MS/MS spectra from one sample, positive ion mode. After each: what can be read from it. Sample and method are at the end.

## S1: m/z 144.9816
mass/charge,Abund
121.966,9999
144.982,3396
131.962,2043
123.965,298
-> Reads as inorganic or metal-containing ion. (p = 0.80). Eluted at 10.1 min.

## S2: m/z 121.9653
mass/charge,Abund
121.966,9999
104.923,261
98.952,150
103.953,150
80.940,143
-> Reads as inorganic or metal-containing ion. (p = 0.65). Eluted at 10.2 min.

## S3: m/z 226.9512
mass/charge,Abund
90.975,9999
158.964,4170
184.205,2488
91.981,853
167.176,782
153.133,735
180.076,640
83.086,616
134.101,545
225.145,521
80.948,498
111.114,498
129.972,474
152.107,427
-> Reads as salt cluster ion (C3H3O6Na4+). (p = 0.97). Eluted at 10.2 min.

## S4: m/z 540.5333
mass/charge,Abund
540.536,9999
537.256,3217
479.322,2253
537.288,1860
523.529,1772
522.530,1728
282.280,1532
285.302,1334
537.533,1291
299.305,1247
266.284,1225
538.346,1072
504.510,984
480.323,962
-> Ion formula probably C34H70NO3+. Eluted at 10.3 min.

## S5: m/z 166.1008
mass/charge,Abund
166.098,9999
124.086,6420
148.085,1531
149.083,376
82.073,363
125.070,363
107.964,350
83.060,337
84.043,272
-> Formula: undetermined. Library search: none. Eluted at 10.3 min.

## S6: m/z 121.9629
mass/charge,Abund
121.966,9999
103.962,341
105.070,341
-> Reads as inorganic or metal-containing ion. This scan alone may not settle the call. (p = 0.60). Eluted at 10.3 min.

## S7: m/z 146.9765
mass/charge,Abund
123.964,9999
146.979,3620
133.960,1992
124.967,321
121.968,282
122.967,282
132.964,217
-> Reads as inorganic or metal-containing ion. (p = 0.80). Eluted at 10.3 min.

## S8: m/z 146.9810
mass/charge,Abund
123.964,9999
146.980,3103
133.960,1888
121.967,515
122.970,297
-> Reads as inorganic or metal-containing ion. (p = 0.80). Eluted at 10.4 min.

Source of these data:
Sample origin: Homo sapiens
MS platform: maXis impact HD
Material: stool (fecal swab)
Extract: 90% ethanol-water
Method: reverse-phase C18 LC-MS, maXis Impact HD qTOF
Data set: American Gut Phase 1 - Metabolomics
